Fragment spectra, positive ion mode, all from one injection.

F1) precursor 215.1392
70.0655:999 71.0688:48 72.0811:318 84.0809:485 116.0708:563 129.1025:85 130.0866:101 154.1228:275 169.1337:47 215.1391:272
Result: C10H19N2O3+; most likely C10H18N2O3 as [M+H]+. No structure assigned. Likely class: Carboxylic acids and derivatives. This scan alone may not settle the call. Confidence 0.93. RT 0.4 min.
Peaks:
70.0655 = C4H8N+
72.0811 = C4H10N+
84.0809 = C5H10N+
116.0708 = C5H10NO2+ (C5H9NO lost)
129.1025 = C6H13N2O+ (C4H6O2 lost)
130.0866 = C6H12NO2+ (C4H7NO lost)
154.1228 = C9H16NO+ (CH3NO2 lost)
169.1337 = C9H17N2O+ (CH2O2 lost)
215.1391 = C10H19N2O3+ (precursor)

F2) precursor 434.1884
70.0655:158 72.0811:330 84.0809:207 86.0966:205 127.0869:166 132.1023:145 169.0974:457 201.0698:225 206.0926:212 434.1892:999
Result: C17H32N5O4S2+; most likely C17H31N5O4S2 as [M+H]+. No structure assigned. This scan alone may not settle the call. Confidence 0.80. RT 0.4 min.
Peaks:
70.0655 = C4H8N+
72.0811 = C4H10N+
84.0809 = C5H10N+
86.0966 = C5H12N+
127.0869 = C6H11N2O+
132.1023 = C6H14NO2+
169.0974 = C8H13N2O2+
206.0926 = C10H12N3O2+
434.1892 = C17H32N5O4S2+ (precursor)

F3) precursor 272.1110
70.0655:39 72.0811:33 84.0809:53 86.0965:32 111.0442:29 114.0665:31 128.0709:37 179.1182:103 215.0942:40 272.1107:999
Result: Tentative composition C10H19NNaO6+. This ion alone may not settle the call. Confidence 0.85. RT 0.4 min.
Peaks:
70.0655 = C4H8N+
72.0811 = C4H10N+
84.0809 = C5H10N+
86.0965 = C5H12N+
111.0442 = C6H7O2+
128.0709 = C6H10NO2+
272.1107 = C10H19NNaO6+ (precursor)

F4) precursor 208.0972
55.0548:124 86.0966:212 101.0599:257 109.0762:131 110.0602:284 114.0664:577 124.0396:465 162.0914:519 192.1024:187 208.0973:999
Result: Composition C11H14NO3+; not identified further. Confidence 0.98. RT 0.4 min.
Peaks:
55.0548 = C4H7+
101.0599 = C5H9O2+
110.0602 = C6H8NO+ (C5H6O2 lost)
124.0396 = C6H6NO2+ (C5H8O lost)
162.0914 = C10H12NO+ (CH2O2 lost)
208.0973 = C11H14NO3+ (precursor)

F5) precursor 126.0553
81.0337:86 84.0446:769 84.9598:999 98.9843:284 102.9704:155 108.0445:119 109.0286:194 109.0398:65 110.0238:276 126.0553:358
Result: Tentative composition C6H8NO2+. Possibly formed in the source. RT 0.4 min.

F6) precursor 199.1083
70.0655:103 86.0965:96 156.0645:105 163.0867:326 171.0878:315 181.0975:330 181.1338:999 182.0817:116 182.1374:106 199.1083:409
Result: Composition C9H15N2O3+; not identified further. This scan alone may not settle the call. RT 0.4 min.

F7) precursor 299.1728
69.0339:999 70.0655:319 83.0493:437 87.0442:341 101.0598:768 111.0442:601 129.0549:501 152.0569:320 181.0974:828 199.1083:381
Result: Low-mass fragments fit 111.0442 C6H7O2+, 101.0598 C5H9O2+, 87.0442 C4H7O2+, 83.0493 C5H7O+, 70.0655 C4H8N+, 69.0339 C4H5O+. Tentative formulas, best first: C11H28N2O5P+ (91% of fragment height). RT 0.5 min.

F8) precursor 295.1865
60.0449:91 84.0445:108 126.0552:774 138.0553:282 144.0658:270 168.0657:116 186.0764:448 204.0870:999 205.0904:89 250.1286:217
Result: C12H27N2O6+; most likely C12H23NO6 as [M+NH4]+. No structure assigned. Likely class: Organooxygen compounds. Confidence 0.92. RT 0.5 min.
Structure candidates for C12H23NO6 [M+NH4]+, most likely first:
CCC(C)OC1OC(CO)C(O)C(O)C1NC(C)=O: 0.09
CCCCOC1OC(CO)C(O)C(O)C1NC(C)=O: 0.09
tert-Butyl 2-acetamido-2-deoxy-b-glucopyranoside, CC(=O)NC1C(OC(C)(C)C)OC(CO)C(O)C1O: 0.09
none of these: 0.73
Peaks:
60.0449 = C2H6NO+
84.0445 = C4H6NO+
126.0552 = C6H8NO2+
138.0553 = C7H8NO2+
144.0658 = C6H10NO3+
250.1286 = C10H20NO6+ (C2H7N lost)

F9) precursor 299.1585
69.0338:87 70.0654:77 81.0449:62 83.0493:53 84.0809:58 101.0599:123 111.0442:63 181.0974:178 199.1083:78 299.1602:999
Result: Low-mass fragments fit 111.0442 C6H7O2+, 101.0599 C5H9O2+, 84.0809 C5H10N+, 83.0493 C5H7O+, 81.0449 C4H5N2+, 70.0654 C4H8N+, 69.0338 C4H5O+. RT 0.5 min.

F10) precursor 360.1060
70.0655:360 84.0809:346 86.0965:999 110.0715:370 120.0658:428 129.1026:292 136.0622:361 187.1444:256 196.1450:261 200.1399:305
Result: C13H23KNO8+; most likely C13H23NO8 as [M+K]+. No structure assigned. Likely class: Organooxygen compounds. This ion alone may not settle the call. Confidence 0.89. RT 0.5 min.
Peaks:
70.0655 = C4H8N+
84.0809 = C5H10N+
86.0965 = C5H12N+
120.0658 = C4H10NO3+

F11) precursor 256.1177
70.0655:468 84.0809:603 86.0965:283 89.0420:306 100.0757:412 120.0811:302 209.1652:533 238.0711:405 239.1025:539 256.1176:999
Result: Tentative composition C12H18NO5+. This scan alone may not settle the call. Confidence 0.79. RT 0.5 min.
Peaks:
70.0655 = C4H8N+
84.0809 = C5H10N+
86.0965 = C5H12N+
100.0757 = C5H10NO+
120.0811 = C8H10N+
256.1176 = C12H18NO5+ (precursor)

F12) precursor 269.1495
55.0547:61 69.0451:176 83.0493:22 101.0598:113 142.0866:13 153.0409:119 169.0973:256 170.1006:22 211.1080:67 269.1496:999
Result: Tentative composition C13H21N2O4+. Confidence 0.69. RT 0.5 min.
Structure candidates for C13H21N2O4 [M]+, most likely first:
O=C(O)CCCCn1cc[n+](CCCCC(=O)O)c1 (in silico): 0.17
none of these: 0.83
Peaks:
55.0547 = C4H7+
69.0451 = C3H5N2+
83.0493 = C5H7O+
101.0598 = C5H9O2+
142.0866 = C7H12NO2+
169.0973 = C8H13N2O2+
211.1080 = C10H15N2O3+ (C3H6O lost)
269.1496 = C13H21N2O4+ (precursor)

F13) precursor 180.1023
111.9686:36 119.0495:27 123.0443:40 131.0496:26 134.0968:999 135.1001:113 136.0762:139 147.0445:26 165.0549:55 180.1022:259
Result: Tentatively N-Methylphenylalanine, CNC(Cc1ccccc1)C(=O)O (C10H13NO2, [M+H]+). Likely class: Carboxylic acids and derivatives. Confidence 0.65. RT 0.5 min.
Structure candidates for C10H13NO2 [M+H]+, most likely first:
N-Methylphenylalanine, CNC(Cc1ccccc1)C(=O)O: 0.65
none of these: 0.35
Peaks:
123.0443 = C7H7O2+ (C3H7N lost)
134.0968 = C9H12N+ (CH2O2 lost)
136.0762 = C8H10NO+ (C2H4O lost)
180.1022 = C10H14NO2+ (precursor)

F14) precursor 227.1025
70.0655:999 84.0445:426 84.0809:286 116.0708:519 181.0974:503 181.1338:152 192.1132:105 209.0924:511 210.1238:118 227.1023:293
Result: Likely Cyclo(Pro-Glu), O=C(O)CCC1NC(=O)C2CCCN2C1=O or a close isomer (C10H14N2O4, [M+H]+). Likely class: Carboxylic acids and derivatives. Confidence 0.71. RT 0.5 min.
Structure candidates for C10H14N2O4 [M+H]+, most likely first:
Cyclo(Pro-Glu), O=C(O)CCC1NC(=O)C2CCCN2C1=O: 0.71
none of these: 0.29
Peaks:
70.0655 = C4H8N+
84.0445 = C4H6NO+
84.0809 = C5H10N+
116.0708 = C5H10NO2+
181.0974 = C9H13N2O2+ (CH2O2 lost)
209.0924 = C10H13N2O3+ (H2O lost)
227.1023 = C10H15N2O4+ (precursor)

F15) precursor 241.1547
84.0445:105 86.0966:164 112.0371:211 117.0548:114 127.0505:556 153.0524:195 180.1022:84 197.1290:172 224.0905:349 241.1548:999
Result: Tentative composition C12H21N2O3+. Confidence 0.84. RT 0.6 min.
Peaks:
84.0445 = C4H6NO+
86.0966 = C5H12N+
117.0548 = C5H9O3+
127.0505 = C5H7N2O2+
180.1022 = C10H14NO2+ (C2H7NO lost)
197.1290 = C10H17N2O2+ (C2H4O lost)
241.1548 = C12H21N2O3+ (precursor)
